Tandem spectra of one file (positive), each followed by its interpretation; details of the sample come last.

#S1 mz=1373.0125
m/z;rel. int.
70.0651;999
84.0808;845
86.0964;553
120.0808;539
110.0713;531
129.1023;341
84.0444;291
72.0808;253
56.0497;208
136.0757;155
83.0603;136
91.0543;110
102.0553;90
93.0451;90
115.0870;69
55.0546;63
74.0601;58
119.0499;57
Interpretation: By mass alone: 136.0757 C8H10NO+, 129.1023 C6H13N2O+, 120.0808 C8H10N+, 115.0870 C5H11N2O+, 110.0713 C5H8N3+, 102.0553 C4H8NO2+, 93.0451 C5H5N2+, 91.0543 C7H7+, 86.0964 C5H12N+, 84.0808 C5H10N+, 84.0444 C4H6NO+, 83.0603 C4H7N2+, 74.0601 C3H8NO+, 72.0808 C4H10N+, 70.0651 C4H8N+, 56.0497 C3H6N+, 55.0546 C4H7+. Commonly read as 136.0757 (tyrosine immonium), 120.0808 (phenylalanine immonium), 110.0713 (histidine immonium), though other structures fit. It comes off at 292 s.

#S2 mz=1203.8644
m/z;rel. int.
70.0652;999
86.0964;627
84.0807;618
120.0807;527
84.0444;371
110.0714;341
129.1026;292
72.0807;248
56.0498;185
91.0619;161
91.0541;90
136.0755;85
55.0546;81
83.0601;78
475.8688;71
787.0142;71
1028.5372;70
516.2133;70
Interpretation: By mass alone: 136.0755 C8H10NO+, 129.1026 C6H13N2O+, 120.0807 C8H10N+, 110.0714 C5H8N3+, 91.0541 C7H7+, 86.0964 C5H12N+, 84.0807 C5H10N+, 84.0444 C4H6NO+, 83.0601 C4H7N2+, 72.0807 C4H10N+, 70.0652 C4H8N+, 56.0498 C3H6N+, 55.0546 C4H7+. Commonly read as 120.0807 (phenylalanine immonium), 110.0714 (histidine immonium), 86.0964 (leucine or isoleucine immonium), though other structures fit. It comes off at 292 s.

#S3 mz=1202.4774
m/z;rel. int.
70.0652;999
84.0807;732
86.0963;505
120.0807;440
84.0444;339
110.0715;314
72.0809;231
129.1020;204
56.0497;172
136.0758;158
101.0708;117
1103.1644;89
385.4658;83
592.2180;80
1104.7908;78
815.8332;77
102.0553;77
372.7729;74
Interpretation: By mass alone: 136.0758 C8H10NO+, 129.1020 C6H13N2O+, 120.0807 C8H10N+, 110.0715 C5H8N3+, 102.0553 C4H8NO2+, 101.0708 C4H9N2O+, 86.0963 C5H12N+, 84.0807 C5H10N+, 84.0444 C4H6NO+, 72.0809 C4H10N+, 70.0652 C4H8N+, 56.0497 C3H6N+. Commonly read as 136.0758 (tyrosine immonium), 120.0807 (phenylalanine immonium), 110.0715 (histidine immonium), though other structures fit. It comes off at 292 s.

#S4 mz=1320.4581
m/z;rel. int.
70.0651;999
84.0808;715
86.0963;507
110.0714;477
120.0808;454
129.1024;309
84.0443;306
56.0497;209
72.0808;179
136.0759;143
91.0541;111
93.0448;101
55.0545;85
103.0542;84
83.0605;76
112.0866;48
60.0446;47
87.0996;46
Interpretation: By mass alone: 136.0759 C8H10NO+, 129.1024 C6H13N2O+, 120.0808 C8H10N+, 110.0714 C5H8N3+, 103.0542 C8H7+, 93.0448 C5H5N2+, 91.0541 C7H7+, 86.0963 C5H12N+, 84.0808 C5H10N+, 84.0443 C4H6NO+, 83.0605 C4H7N2+, 72.0808 C4H10N+, 70.0651 C4H8N+, 56.0497 C3H6N+, 55.0545 C4H7+. Commonly read as 120.0808 (phenylalanine immonium), 110.0714 (histidine immonium), 86.0963 (leucine or isoleucine immonium), though other structures fit. It comes off at 294 s.

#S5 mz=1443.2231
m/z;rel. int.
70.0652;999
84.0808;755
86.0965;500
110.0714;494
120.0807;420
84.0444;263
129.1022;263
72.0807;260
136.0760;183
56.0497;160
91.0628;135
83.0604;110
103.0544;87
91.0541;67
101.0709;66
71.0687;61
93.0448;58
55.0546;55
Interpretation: By mass alone: 136.0760 C8H10NO+, 129.1022 C6H13N2O+, 120.0807 C8H10N+, 110.0714 C5H8N3+, 103.0544 C8H7+, 101.0709 C4H9N2O+, 93.0448 C5H5N2+, 91.0541 C7H7+, 86.0965 C5H12N+, 84.0808 C5H10N+, 84.0444 C4H6NO+, 83.0604 C4H7N2+, 72.0807 C4H10N+, 70.0652 C4H8N+, 56.0497 C3H6N+, 55.0546 C4H7+. Commonly read as 136.0760 (tyrosine immonium), 120.0807 (phenylalanine immonium), 110.0714 (histidine immonium), though other structures fit. It comes off at 294 s.

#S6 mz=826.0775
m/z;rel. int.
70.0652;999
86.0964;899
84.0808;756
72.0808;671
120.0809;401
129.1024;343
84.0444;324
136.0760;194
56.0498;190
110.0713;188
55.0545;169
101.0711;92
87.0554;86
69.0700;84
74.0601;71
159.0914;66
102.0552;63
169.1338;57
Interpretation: By mass alone: 169.1338 C9H17N2O+, 159.0914 C10H11N2+, 136.0760 C8H10NO+, 129.1024 C6H13N2O+, 120.0809 C8H10N+, 110.0713 C5H8N3+, 102.0552 C4H8NO2+, 101.0711 C4H9N2O+, 87.0554 C3H7N2O+, 86.0964 C5H12N+, 84.0808 C5H10N+, 84.0444 C4H6NO+, 74.0601 C3H8NO+, 72.0808 C4H10N+, 70.0652 C4H8N+, 69.0700 C5H9+, 56.0498 C3H6N+, 55.0545 C4H7+. Commonly read as 136.0760 (tyrosine immonium), 120.0809 (phenylalanine immonium), 110.0713 (histidine immonium), though other structures fit. It comes off at 295 s.

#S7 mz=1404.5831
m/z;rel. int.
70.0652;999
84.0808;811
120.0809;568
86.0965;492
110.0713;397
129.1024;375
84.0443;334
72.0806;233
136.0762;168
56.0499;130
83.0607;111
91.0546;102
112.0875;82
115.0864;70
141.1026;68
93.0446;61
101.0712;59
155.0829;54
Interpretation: By mass alone: 141.1026 C7H13N2O+, 136.0762 C8H10NO+, 129.1024 C6H13N2O+, 120.0809 C8H10N+, 115.0864 C5H11N2O+, 110.0713 C5H8N3+, 101.0712 C4H9N2O+, 93.0446 C5H5N2+, 91.0546 C7H7+, 86.0965 C5H12N+, 84.0808 C5H10N+, 84.0443 C4H6NO+, 83.0607 C4H7N2+, 72.0806 C4H10N+, 70.0652 C4H8N+, 56.0499 C3H6N+. Commonly read as 136.0762 (tyrosine immonium), 120.0809 (phenylalanine immonium), 110.0713 (histidine immonium), though other structures fit. It comes off at 295 s.

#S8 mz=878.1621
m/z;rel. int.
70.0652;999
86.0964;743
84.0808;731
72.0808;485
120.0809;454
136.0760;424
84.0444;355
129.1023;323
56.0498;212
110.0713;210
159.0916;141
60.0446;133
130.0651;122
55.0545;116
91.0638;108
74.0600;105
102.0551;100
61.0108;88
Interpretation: By mass alone: 159.0916 C10H11N2+, 136.0760 C8H10NO+, 130.0651 C9H8N+, 129.1023 C6H13N2O+, 120.0809 C8H10N+, 110.0713 C5H8N3+, 102.0551 C4H8NO2+, 86.0964 C5H12N+, 84.0808 C5H10N+, 84.0444 C4H6NO+, 74.0600 C3H8NO+, 72.0808 C4H10N+, 70.0652 C4H8N+, 60.0446 C2H6NO+, 56.0498 C3H6N+, 55.0545 C4H7+. Commonly read as 136.0760 (tyrosine immonium), 120.0809 (phenylalanine immonium), 110.0713 (histidine immonium), though other structures fit. It comes off at 295 s.

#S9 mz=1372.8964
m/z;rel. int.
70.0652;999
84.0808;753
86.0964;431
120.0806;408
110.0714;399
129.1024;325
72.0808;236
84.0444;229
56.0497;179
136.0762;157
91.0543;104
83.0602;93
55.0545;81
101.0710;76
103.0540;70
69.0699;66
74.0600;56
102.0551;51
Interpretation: By mass alone: 136.0762 C8H10NO+, 129.1024 C6H13N2O+, 120.0806 C8H10N+, 110.0714 C5H8N3+, 103.0540 C8H7+, 102.0551 C4H8NO2+, 101.0710 C4H9N2O+, 91.0543 C7H7+, 86.0964 C5H12N+, 84.0808 C5H10N+, 84.0444 C4H6NO+, 83.0602 C4H7N2+, 74.0600 C3H8NO+, 72.0808 C4H10N+, 70.0652 C4H8N+, 69.0699 C5H9+, 56.0497 C3H6N+, 55.0545 C4H7+. Commonly read as 136.0762 (tyrosine immonium), 120.0806 (phenylalanine immonium), 110.0714 (histidine immonium), though other structures fit. It comes off at 295 s.

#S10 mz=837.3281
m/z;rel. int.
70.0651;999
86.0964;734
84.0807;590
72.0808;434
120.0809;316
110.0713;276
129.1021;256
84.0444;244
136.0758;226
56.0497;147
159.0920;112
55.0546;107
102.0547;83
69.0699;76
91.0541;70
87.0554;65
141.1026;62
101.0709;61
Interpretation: By mass alone: 159.0920 C10H11N2+, 141.1026 C7H13N2O+, 136.0758 C8H10NO+, 129.1021 C6H13N2O+, 120.0809 C8H10N+, 110.0713 C5H8N3+, 102.0547 C4H8NO2+, 101.0709 C4H9N2O+, 91.0541 C7H7+, 87.0554 C3H7N2O+, 86.0964 C5H12N+, 84.0807 C5H10N+, 84.0444 C4H6NO+, 72.0808 C4H10N+, 70.0651 C4H8N+, 69.0699 C5H9+, 56.0497 C3H6N+, 55.0546 C4H7+. Commonly read as 136.0758 (tyrosine immonium), 120.0809 (phenylalanine immonium), 110.0713 (histidine immonium), though other structures fit. It comes off at 295 s.

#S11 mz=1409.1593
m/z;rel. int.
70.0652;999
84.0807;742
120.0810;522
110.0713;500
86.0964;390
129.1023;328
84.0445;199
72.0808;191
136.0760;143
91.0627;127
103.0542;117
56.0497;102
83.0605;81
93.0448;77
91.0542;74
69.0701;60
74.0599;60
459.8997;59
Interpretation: By mass alone: 136.0760 C8H10NO+, 129.1023 C6H13N2O+, 120.0810 C8H10N+, 110.0713 C5H8N3+, 103.0542 C8H7+, 93.0448 C5H5N2+, 91.0542 C7H7+, 86.0964 C5H12N+, 84.0807 C5H10N+, 84.0445 C4H6NO+, 83.0605 C4H7N2+, 74.0599 C3H8NO+, 72.0808 C4H10N+, 70.0652 C4H8N+, 69.0701 C5H9+, 56.0497 C3H6N+. Commonly read as 120.0810 (phenylalanine immonium), 110.0713 (histidine immonium), 86.0964 (leucine or isoleucine immonium), though other structures fit. It comes off at 296 s.

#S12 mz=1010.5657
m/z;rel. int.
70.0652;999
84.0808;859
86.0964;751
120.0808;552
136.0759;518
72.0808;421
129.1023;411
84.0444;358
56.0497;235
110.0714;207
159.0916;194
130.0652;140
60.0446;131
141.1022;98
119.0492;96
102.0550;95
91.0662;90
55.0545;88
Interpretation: By mass alone: 159.0916 C10H11N2+, 141.1022 C7H13N2O+, 136.0759 C8H10NO+, 130.0652 C9H8N+, 129.1023 C6H13N2O+, 120.0808 C8H10N+, 110.0714 C5H8N3+, 102.0550 C4H8NO2+, 86.0964 C5H12N+, 84.0808 C5H10N+, 84.0444 C4H6NO+, 72.0808 C4H10N+, 70.0652 C4H8N+, 60.0446 C2H6NO+, 56.0497 C3H6N+, 55.0545 C4H7+. Commonly read as 159.0916 (tryptophan immonium), 136.0759 (tyrosine immonium), 120.0808 (phenylalanine immonium), though other structures fit. It comes off at 297 s.

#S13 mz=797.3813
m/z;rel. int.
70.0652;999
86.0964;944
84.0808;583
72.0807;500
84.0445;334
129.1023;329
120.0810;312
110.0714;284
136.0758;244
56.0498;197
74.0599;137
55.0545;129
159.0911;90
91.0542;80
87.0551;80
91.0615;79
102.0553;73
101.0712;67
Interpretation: By mass alone: 159.0911 C10H11N2+, 136.0758 C8H10NO+, 129.1023 C6H13N2O+, 120.0810 C8H10N+, 110.0714 C5H8N3+, 102.0553 C4H8NO2+, 101.0712 C4H9N2O+, 91.0542 C7H7+, 87.0551 C3H7N2O+, 86.0964 C5H12N+, 84.0808 C5H10N+, 84.0445 C4H6NO+, 74.0599 C3H8NO+, 72.0807 C4H10N+, 70.0652 C4H8N+, 56.0498 C3H6N+, 55.0545 C4H7+. Commonly read as 136.0758 (tyrosine immonium), 120.0810 (phenylalanine immonium), 110.0714 (histidine immonium), though other structures fit. It comes off at 297 s.

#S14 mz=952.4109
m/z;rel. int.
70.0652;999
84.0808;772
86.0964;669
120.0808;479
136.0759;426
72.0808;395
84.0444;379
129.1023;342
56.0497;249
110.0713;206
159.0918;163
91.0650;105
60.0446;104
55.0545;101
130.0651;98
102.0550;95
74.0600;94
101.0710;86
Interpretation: By mass alone: 159.0918 C10H11N2+, 136.0759 C8H10NO+, 130.0651 C9H8N+, 129.1023 C6H13N2O+, 120.0808 C8H10N+, 110.0713 C5H8N3+, 102.0550 C4H8NO2+, 101.0710 C4H9N2O+, 86.0964 C5H12N+, 84.0808 C5H10N+, 84.0444 C4H6NO+, 74.0600 C3H8NO+, 72.0808 C4H10N+, 70.0652 C4H8N+, 60.0446 C2H6NO+, 56.0497 C3H6N+, 55.0545 C4H7+. Commonly read as 159.0918 (tryptophan immonium), 136.0759 (tyrosine immonium), 120.0808 (phenylalanine immonium), though other structures fit. It comes off at 298 s.

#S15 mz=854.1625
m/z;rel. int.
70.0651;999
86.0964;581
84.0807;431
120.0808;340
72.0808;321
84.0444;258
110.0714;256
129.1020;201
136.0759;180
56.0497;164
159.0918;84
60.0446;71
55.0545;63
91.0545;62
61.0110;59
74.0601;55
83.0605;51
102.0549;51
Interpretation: By mass alone: 159.0918 C10H11N2+, 136.0759 C8H10NO+, 129.1020 C6H13N2O+, 120.0808 C8H10N+, 110.0714 C5H8N3+, 102.0549 C4H8NO2+, 91.0545 C7H7+, 86.0964 C5H12N+, 84.0807 C5H10N+, 84.0444 C4H6NO+, 83.0605 C4H7N2+, 74.0601 C3H8NO+, 72.0808 C4H10N+, 70.0651 C4H8N+, 60.0446 C2H6NO+, 56.0497 C3H6N+, 55.0545 C4H7+. Commonly read as 136.0759 (tyrosine immonium), 120.0808 (phenylalanine immonium), 110.0714 (histidine immonium), though other structures fit. It comes off at 299 s.

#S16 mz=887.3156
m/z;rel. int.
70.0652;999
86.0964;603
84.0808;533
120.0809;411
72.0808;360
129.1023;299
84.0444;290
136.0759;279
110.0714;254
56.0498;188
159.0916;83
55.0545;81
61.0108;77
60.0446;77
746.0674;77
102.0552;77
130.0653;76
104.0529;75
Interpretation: By mass alone: 159.0916 C10H11N2+, 136.0759 C8H10NO+, 130.0653 C9H8N+, 129.1023 C6H13N2O+, 120.0809 C8H10N+, 110.0714 C5H8N3+, 102.0552 C4H8NO2+, 86.0964 C5H12N+, 84.0808 C5H10N+, 84.0444 C4H6NO+, 72.0808 C4H10N+, 70.0652 C4H8N+, 60.0446 C2H6NO+, 56.0498 C3H6N+, 55.0545 C4H7+. Commonly read as 136.0759 (tyrosine immonium), 120.0809 (phenylalanine immonium), 110.0714 (histidine immonium), though other structures fit. It comes off at 299 s.

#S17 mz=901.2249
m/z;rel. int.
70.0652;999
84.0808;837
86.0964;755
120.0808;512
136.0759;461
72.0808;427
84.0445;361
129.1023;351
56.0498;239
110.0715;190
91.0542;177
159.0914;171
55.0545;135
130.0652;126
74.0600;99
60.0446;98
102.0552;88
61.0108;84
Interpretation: By mass alone: 159.0914 C10H11N2+, 136.0759 C8H10NO+, 130.0652 C9H8N+, 129.1023 C6H13N2O+, 120.0808 C8H10N+, 110.0715 C5H8N3+, 102.0552 C4H8NO2+, 91.0542 C7H7+, 86.0964 C5H12N+, 84.0808 C5H10N+, 84.0445 C4H6NO+, 74.0600 C3H8NO+, 72.0808 C4H10N+, 70.0652 C4H8N+, 60.0446 C2H6NO+, 56.0498 C3H6N+, 55.0545 C4H7+. Commonly read as 159.0914 (tryptophan immonium), 136.0759 (tyrosine immonium), 120.0808 (phenylalanine immonium), though other structures fit. It comes off at 300 s.

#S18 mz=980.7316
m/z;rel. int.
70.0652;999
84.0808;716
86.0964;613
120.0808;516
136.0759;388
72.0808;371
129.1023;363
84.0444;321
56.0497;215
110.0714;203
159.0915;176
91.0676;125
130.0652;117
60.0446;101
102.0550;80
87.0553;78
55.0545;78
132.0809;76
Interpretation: By mass alone: 159.0915 C10H11N2+, 136.0759 C8H10NO+, 132.0809 C9H10N+, 130.0652 C9H8N+, 129.1023 C6H13N2O+, 120.0808 C8H10N+, 110.0714 C5H8N3+, 102.0550 C4H8NO2+, 87.0553 C3H7N2O+, 86.0964 C5H12N+, 84.0808 C5H10N+, 84.0444 C4H6NO+, 72.0808 C4H10N+, 70.0652 C4H8N+, 60.0446 C2H6NO+, 56.0497 C3H6N+, 55.0545 C4H7+. Commonly read as 159.0915 (tryptophan immonium), 136.0759 (tyrosine immonium), 120.0808 (phenylalanine immonium), though other structures fit. It comes off at 300 s.

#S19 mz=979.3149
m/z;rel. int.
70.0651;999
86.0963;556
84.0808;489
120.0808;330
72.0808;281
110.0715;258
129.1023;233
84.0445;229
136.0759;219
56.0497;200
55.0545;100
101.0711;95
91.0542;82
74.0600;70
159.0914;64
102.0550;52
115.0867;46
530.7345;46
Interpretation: By mass alone: 159.0914 C10H11N2+, 136.0759 C8H10NO+, 129.1023 C6H13N2O+, 120.0808 C8H10N+, 110.0715 C5H8N3+, 102.0550 C4H8NO2+, 101.0711 C4H9N2O+, 91.0542 C7H7+, 86.0963 C5H12N+, 84.0808 C5H10N+, 84.0445 C4H6NO+, 74.0600 C3H8NO+, 72.0808 C4H10N+, 70.0651 C4H8N+, 56.0497 C3H6N+, 55.0545 C4H7+. Commonly read as 136.0759 (tyrosine immonium), 120.0808 (phenylalanine immonium), 110.0715 (histidine immonium), though other structures fit. It comes off at 300 s.

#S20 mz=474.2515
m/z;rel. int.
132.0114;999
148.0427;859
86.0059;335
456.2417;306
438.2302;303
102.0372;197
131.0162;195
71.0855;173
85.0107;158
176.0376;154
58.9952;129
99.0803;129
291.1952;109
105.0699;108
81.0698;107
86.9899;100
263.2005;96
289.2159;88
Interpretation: C23H40NO7S+; most likely C23H39NO7S as [M+H]+. No structure assigned. Likely class: Carboxylic acids and derivatives. Estimated probability 0.86. It comes off at 301 s.
Peaks:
  58.9952 C2H3S+
  71.0855 C5H11+
  81.0698 C6H9+
  85.0107 C4H5S+
  86.0059 C3H4NS+
  86.9899 C3H3OS+
  99.0803 C6H11O+
  102.0372 C4H8NS+
  105.0699 C8H9+
  131.0162 C5H7O2S+
  132.0114 C4H6NO2S+
  148.0427 C5H10NO2S+
  176.0376 C6H10NO3S+
  263.2005 C17H27O2+
  289.2159 C19H29O2+
  291.1952 C18H27O3+
  438.2302 C23H36NO5S+
  456.2417 C23H38NO6S+

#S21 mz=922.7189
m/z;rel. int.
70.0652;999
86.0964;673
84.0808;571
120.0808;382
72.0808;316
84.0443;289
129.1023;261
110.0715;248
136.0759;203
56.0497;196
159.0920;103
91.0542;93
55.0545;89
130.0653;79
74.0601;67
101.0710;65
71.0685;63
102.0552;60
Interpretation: By mass alone: 159.0920 C10H11N2+, 136.0759 C8H10NO+, 130.0653 C9H8N+, 129.1023 C6H13N2O+, 120.0808 C8H10N+, 110.0715 C5H8N3+, 102.0552 C4H8NO2+, 101.0710 C4H9N2O+, 91.0542 C7H7+, 86.0964 C5H12N+, 84.0808 C5H10N+, 84.0443 C4H6NO+, 74.0601 C3H8NO+, 72.0808 C4H10N+, 70.0652 C4H8N+, 56.0497 C3H6N+, 55.0545 C4H7+. Commonly read as 136.0759 (tyrosine immonium), 120.0808 (phenylalanine immonium), 110.0715 (histidine immonium), though other structures fit. It comes off at 302 s.

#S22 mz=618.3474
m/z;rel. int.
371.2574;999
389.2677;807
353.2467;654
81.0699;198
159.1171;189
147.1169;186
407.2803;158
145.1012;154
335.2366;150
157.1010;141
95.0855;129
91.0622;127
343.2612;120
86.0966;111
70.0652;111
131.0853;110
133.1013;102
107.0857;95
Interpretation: C30H52NO12+; most likely C30H48O12 as [M+NH4]+. No structure assigned. Likely class: Steroids and steroid derivatives. Estimated probability 0.94. It comes off at 302 s.
Peaks:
  81.0699 C6H9+
  95.0855 C7H11+
  107.0857 C8H11+
  131.0853 C10H11+
  133.1013 C10H13+
  145.1012 C11H13+
  147.1169 C11H15+
  157.1010 C12H13+
  159.1171 C12H15+
  335.2366 C24H31O+
  389.2677 C24H37O4+
  407.2803 C24H39O5+

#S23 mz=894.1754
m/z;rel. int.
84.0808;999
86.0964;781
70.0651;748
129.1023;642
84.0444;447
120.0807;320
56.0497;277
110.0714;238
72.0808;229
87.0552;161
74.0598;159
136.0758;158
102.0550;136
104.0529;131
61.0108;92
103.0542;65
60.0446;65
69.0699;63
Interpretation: By mass alone: 136.0758 C8H10NO+, 129.1023 C6H13N2O+, 120.0807 C8H10N+, 110.0714 C5H8N3+, 103.0542 C8H7+, 102.0550 C4H8NO2+, 87.0552 C3H7N2O+, 86.0964 C5H12N+, 84.0808 C5H10N+, 84.0444 C4H6NO+, 74.0598 C3H8NO+, 72.0808 C4H10N+, 70.0651 C4H8N+, 69.0699 C5H9+, 60.0446 C2H6NO+, 56.0497 C3H6N+. Commonly read as 136.0758 (tyrosine immonium), 120.0807 (phenylalanine immonium), 110.0714 (histidine immonium), though other structures fit. It comes off at 302 s.

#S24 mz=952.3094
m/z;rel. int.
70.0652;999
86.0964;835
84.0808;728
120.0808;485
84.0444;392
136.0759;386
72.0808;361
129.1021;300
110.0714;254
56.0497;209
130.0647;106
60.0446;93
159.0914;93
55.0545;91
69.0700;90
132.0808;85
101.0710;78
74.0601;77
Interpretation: By mass alone: 159.0914 C10H11N2+, 136.0759 C8H10NO+, 132.0808 C9H10N+, 130.0647 C9H8N+, 129.1021 C6H13N2O+, 120.0808 C8H10N+, 110.0714 C5H8N3+, 101.0710 C4H9N2O+, 86.0964 C5H12N+, 84.0808 C5H10N+, 84.0444 C4H6NO+, 74.0601 C3H8NO+, 72.0808 C4H10N+, 70.0652 C4H8N+, 69.0700 C5H9+, 60.0446 C2H6NO+, 56.0497 C3H6N+, 55.0545 C4H7+. Commonly read as 136.0759 (tyrosine immonium), 120.0808 (phenylalanine immonium), 110.0714 (histidine immonium), though other structures fit. It comes off at 303 s.

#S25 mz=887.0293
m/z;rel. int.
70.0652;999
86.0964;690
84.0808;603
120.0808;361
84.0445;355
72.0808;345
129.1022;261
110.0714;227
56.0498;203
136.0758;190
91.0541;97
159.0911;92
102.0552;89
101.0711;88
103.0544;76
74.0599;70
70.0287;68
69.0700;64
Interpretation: By mass alone: 159.0911 C10H11N2+, 136.0758 C8H10NO+, 129.1022 C6H13N2O+, 120.0808 C8H10N+, 110.0714 C5H8N3+, 103.0544 C8H7+, 102.0552 C4H8NO2+, 101.0711 C4H9N2O+, 91.0541 C7H7+, 86.0964 C5H12N+, 84.0808 C5H10N+, 84.0445 C4H6NO+, 74.0599 C3H8NO+, 72.0808 C4H10N+, 70.0652 C4H8N+, 70.0287 C3H4NO+, 69.0700 C5H9+, 56.0498 C3H6N+. Commonly read as 136.0758 (tyrosine immonium), 120.0808 (phenylalanine immonium), 110.0714 (histidine immonium), though other structures fit. It comes off at 303 s.

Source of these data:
Species: Mus musculus
Instrument: Q Exactive
Study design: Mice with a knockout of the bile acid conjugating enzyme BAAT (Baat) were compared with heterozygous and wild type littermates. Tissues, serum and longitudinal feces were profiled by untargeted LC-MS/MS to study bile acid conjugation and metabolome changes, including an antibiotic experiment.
Sample: material: ileum; extract: 70% methanol
Data set: BAAT knockout mouse metabolome
Accession: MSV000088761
